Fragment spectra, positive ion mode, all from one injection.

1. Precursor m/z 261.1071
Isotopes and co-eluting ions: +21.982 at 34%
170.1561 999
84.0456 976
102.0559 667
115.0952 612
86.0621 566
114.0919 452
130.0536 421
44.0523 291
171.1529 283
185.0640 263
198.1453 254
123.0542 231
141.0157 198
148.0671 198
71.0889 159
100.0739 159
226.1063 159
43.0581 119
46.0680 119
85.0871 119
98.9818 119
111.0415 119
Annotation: Best ion formula, uncertain: C10H17N2O6+. The call may need more than this one scan. Elutes at 6.1 min.

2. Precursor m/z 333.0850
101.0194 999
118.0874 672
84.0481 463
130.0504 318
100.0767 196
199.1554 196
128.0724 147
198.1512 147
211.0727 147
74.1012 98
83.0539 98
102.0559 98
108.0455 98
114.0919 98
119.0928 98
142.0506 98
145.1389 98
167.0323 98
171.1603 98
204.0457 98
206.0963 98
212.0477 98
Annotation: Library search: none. No formula scored well. Low-mass fragments fit 118.0874 C5H12NO2+, 102.0559 C4H8NO2+. Elutes at 6.1 min.

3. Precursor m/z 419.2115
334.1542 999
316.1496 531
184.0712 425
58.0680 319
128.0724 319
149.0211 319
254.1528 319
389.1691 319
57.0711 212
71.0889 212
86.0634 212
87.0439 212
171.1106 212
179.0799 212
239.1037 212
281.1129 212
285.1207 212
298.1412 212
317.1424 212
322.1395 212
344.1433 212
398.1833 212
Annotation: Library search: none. No formula scored well. Low-mass fragments fit 87.0439 C4H7O2+, 57.0711 C4H9+. Elutes at 6.1 min.

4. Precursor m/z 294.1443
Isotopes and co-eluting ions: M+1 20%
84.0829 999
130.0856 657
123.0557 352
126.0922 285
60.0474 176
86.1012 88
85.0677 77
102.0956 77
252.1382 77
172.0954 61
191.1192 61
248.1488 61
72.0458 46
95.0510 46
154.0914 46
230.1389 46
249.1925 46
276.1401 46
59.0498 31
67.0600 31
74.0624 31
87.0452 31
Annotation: Likely formula C14H20N3O4 ([M]+, ion C14H20N3O4+). Likely class: Carboxylic acids and derivatives. Elutes at 6.1 min.
Chance of each structure for C14H20N3O4 [M]+: CC(=O)NC(CCCC[n+]1cccc(C(N)=O)c1)C(=O)O (in silico) 0.16; something else 0.84
Peak formulas, by exact mass: m/z 191.1192 C11H15N2O+; m/z 126.0922 C7H12NO+; m/z 123.0557 C6H7N2O+; m/z 95.0510 C6H7O+; m/z 84.0829 C5H10N+; m/z 72.0458 C3H6NO+

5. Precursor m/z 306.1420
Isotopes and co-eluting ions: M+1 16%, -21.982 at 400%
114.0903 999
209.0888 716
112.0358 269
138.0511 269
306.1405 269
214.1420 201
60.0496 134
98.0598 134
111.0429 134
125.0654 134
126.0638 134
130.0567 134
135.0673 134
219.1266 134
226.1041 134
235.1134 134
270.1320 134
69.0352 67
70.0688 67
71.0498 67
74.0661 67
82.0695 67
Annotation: Best ion formula, uncertain: C13H21N3NaO4+. Another ion of the same compound would help confirm this. Elutes at 6.1 min.

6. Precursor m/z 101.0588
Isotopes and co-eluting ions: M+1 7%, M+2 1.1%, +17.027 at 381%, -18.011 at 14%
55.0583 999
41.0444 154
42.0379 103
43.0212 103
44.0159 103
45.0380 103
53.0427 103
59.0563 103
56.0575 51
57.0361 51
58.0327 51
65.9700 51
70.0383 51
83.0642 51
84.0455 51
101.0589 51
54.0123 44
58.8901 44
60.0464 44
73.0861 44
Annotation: Best ion formula, uncertain: C5H9O2+. Some main peaks are unassigned, so the spectrum may be mixed. Elutes at 6.1 min.

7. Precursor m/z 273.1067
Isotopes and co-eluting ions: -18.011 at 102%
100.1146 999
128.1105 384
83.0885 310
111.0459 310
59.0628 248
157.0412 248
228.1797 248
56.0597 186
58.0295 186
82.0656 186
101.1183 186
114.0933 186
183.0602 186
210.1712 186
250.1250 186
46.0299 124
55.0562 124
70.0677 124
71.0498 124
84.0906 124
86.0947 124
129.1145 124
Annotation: The ion is C11H17N2O6+. Another ion of the same compound would help confirm this. Some main peaks are unassigned, so the spectrum may be mixed. Elutes at 6.1 min.

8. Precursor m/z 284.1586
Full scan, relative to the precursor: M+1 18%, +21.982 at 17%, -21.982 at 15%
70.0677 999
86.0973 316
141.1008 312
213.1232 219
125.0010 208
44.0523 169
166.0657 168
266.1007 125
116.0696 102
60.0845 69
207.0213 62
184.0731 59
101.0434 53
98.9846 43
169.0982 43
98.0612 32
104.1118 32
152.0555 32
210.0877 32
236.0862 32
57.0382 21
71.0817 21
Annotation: Best ion formula, uncertain: C13H22N3O4+. A better scan would help confirm this. Some main peaks are unassigned, so the spectrum may be mixed. Elutes at 6.1 min.

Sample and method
Species: Haliotis discus hannai
Mass spectrometer: ABI Sciex 5600 TripleTOF
Method: positive ion mode, HILIC
Material: hepatopancreas
Acclimation: 30 °C for 62 days
Treatment: 31 °C acute heat for 3 hours
Sample: heat exposure: group H exposure to 31°C for 3hours; chromatography: HILIC; Acquity UPLC BEH Amide (100 x 2.1mm, 1.7µm)
Study: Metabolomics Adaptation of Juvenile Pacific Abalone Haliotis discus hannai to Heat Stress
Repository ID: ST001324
